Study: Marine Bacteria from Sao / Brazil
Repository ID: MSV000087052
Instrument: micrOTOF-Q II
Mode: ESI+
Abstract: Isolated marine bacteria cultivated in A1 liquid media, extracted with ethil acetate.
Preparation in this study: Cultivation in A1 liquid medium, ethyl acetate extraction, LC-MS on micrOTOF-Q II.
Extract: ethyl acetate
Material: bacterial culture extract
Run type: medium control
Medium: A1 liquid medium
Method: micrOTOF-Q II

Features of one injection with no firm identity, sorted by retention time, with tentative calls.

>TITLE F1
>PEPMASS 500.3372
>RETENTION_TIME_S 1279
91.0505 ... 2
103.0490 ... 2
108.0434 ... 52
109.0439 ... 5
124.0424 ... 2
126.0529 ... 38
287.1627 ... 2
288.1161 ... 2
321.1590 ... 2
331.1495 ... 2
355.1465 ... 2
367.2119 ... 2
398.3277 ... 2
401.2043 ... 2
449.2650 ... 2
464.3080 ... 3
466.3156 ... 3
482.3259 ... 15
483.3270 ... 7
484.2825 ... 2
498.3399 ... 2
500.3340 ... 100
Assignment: Tentative formulas, best first: C28H47NNaO5+, score 0.08.

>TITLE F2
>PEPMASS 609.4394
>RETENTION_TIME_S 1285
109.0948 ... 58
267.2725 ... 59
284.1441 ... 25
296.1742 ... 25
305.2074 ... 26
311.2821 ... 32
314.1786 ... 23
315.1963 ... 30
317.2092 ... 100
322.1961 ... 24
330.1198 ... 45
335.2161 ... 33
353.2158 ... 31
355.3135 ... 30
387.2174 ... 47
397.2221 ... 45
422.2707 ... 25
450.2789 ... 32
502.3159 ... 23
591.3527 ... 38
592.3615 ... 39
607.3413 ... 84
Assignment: Best ion formula, uncertain: C35H61O8+. Much of the strong signal is not assigned to this ion.

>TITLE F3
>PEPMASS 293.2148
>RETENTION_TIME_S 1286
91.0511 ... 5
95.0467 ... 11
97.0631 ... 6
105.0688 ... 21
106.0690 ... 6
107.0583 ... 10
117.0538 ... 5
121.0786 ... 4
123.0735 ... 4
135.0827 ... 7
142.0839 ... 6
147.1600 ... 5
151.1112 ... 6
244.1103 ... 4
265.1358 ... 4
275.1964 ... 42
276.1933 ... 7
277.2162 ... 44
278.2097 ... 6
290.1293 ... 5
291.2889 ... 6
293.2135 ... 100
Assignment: Not annotated.

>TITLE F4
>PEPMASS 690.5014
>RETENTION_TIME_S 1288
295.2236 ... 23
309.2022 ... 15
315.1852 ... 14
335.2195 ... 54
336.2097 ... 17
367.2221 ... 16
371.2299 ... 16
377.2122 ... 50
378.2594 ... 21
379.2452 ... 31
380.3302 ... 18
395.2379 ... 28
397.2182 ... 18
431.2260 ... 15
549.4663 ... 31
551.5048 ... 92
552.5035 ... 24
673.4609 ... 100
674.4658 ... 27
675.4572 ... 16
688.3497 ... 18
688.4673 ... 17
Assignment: Tentative formulas, best first: C40H68NO8+, score 0.10.

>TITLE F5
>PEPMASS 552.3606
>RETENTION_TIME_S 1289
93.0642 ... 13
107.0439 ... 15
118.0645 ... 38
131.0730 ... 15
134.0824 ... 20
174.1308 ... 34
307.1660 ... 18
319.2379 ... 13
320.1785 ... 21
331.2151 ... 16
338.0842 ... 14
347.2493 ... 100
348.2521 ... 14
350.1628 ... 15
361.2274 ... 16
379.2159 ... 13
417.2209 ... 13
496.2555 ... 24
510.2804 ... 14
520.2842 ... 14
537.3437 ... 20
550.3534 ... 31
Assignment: Unassigned.

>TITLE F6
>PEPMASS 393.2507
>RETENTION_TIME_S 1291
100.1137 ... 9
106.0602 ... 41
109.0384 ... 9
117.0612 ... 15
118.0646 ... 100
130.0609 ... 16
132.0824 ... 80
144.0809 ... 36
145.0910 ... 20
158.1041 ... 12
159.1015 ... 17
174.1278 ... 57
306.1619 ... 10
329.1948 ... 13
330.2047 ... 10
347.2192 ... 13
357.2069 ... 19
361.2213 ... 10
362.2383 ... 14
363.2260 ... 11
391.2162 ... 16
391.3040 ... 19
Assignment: Losses from the precursor: CH4O to 361.2213. Low-mass fragments fit 144.0809 C10H10N+, 118.0646 C8H8N+.

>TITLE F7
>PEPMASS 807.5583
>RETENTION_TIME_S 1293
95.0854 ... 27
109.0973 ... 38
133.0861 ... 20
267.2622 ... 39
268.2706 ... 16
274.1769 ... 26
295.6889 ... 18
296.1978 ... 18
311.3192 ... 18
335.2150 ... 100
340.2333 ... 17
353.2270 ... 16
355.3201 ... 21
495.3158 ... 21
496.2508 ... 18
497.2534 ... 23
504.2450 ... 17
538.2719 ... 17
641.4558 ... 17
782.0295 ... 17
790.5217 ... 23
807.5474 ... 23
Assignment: Losses from the precursor: NH3 to 790.5217. Low-mass fragments fit 95.0854 C7H11+.

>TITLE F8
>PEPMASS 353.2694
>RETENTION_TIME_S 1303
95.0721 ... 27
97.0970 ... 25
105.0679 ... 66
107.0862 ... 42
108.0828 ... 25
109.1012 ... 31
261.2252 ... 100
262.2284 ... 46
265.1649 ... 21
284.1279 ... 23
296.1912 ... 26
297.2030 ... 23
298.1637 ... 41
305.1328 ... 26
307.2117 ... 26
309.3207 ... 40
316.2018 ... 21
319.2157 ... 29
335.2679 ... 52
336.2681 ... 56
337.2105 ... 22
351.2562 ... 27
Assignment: Losses from the precursor: C4H8 to 297.2030. Low-mass fragments fit 109.1012 C8H13+, 107.0862 C8H11+.

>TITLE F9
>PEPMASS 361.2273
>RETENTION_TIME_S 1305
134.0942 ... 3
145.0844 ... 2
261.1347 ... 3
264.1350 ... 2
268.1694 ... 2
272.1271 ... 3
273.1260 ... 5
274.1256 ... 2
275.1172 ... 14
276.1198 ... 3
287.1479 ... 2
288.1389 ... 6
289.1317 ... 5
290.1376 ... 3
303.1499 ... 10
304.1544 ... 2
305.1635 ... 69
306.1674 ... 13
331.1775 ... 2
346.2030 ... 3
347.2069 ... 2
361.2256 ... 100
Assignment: C24H29N2O+; most likely C24H28N2O as [M+H]+. No structure assigned. Confidence 0.80.
Peak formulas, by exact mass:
  273.1260 C20H17O+ (loss of C4H12N2)
  275.1172 C18H15N2O+ (loss of C6H14)
  288.1389 C20H18NO+ (loss of C4H11N)
  289.1317 C19H17N2O+ (loss of C5H12)
  303.1499 C20H19N2O+ (loss of C4H10)
  305.1635 C20H21N2O+ (loss of C4H8)
  361.2256 C24H29N2O+ precursor

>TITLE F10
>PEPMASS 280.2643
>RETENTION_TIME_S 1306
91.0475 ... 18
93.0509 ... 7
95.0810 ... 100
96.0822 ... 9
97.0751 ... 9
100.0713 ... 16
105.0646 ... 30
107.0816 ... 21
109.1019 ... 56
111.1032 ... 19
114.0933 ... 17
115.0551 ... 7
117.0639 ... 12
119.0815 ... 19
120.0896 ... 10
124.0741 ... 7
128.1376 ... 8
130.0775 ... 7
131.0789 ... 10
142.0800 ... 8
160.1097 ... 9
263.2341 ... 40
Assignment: Best ion formula, uncertain: C18H34NO+. Much of the strong signal is not assigned to this ion.

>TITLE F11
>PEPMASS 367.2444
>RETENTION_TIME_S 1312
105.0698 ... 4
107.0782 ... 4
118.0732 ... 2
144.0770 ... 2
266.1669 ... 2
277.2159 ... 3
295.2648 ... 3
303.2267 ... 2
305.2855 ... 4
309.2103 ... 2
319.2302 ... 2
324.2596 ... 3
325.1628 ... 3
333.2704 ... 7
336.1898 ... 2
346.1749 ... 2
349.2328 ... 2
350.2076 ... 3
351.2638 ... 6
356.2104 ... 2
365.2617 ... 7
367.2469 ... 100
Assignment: Losses from the precursor: CH2O2 + H2O to 303.2267. Low-mass fragments fit 105.0698 C8H9+.

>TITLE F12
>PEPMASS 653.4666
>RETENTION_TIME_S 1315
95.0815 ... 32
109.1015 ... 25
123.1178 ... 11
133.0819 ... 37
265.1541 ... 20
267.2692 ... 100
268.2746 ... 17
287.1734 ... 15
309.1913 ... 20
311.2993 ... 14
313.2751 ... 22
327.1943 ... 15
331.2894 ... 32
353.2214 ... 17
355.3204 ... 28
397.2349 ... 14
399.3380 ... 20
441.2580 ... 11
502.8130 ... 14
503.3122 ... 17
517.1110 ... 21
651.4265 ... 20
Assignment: Low-mass fragments fit 109.1015 C8H13+.

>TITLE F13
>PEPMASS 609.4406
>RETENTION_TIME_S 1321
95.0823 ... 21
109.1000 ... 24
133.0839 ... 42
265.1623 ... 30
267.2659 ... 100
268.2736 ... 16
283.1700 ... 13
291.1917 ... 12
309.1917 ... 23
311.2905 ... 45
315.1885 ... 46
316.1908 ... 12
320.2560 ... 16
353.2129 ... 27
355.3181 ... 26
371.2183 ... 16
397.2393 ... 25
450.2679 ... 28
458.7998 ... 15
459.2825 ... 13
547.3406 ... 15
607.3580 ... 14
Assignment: Best ion formula, uncertain: C35H61O8+. Confidence 0.57.
Peak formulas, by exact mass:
  109.1000 C8H13+
  265.1623 C12H25O6+
  267.2659 C18H35O+
  283.1700 C19H23O2+
  291.1917 C18H27O3+
  309.1917 C14H29O7+
  311.2905 C20H39O2+
  353.2129 C16H33O8+
  355.3181 C22H43O3+

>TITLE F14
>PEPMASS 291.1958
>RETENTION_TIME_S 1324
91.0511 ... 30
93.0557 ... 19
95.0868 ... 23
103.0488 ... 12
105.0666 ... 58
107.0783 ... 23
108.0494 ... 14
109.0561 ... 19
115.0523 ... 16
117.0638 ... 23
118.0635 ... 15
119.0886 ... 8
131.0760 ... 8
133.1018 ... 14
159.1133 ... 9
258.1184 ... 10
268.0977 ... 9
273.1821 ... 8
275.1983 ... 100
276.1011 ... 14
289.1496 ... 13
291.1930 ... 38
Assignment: Unknown.

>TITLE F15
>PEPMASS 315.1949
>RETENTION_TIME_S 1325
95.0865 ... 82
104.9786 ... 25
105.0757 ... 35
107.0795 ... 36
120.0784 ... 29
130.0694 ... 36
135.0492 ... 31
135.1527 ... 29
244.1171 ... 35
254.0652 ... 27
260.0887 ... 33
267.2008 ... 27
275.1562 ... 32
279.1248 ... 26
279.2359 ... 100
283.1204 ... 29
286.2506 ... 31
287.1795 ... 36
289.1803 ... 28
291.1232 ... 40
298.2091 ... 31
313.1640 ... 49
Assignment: Low-mass fragments fit 107.0795 C3H11N2O2+, 95.0865 C7H11+.
